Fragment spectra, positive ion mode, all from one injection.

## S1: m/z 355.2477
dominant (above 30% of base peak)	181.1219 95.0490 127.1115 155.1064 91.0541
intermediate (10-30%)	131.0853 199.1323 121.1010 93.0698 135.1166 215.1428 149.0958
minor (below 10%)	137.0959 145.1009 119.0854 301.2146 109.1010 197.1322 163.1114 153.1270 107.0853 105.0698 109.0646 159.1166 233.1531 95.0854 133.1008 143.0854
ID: Fragments: 181.1219 C11H17O2+, 155.1064 C9H15O2+, 127.1115 C8H15O+, 95.0490 C6H7O+. Tentative composition C20H35O5+. tR 6.6 min.

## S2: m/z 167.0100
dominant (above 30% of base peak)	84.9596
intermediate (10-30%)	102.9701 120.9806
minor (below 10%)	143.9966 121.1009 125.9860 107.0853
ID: Likely calcium adduct ion: CaC3H8N2O2Na+. tR 6.7 min.

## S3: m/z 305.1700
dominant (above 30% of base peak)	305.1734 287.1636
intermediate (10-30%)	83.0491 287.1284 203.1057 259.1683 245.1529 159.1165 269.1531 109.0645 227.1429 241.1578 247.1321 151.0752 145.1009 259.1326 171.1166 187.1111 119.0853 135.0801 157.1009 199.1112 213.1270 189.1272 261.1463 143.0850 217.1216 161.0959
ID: Fragments with one fitting formula: 109.0645 C7H9O+, 83.0491 C5H7O+. No confident formula. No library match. tR 6.6 min.
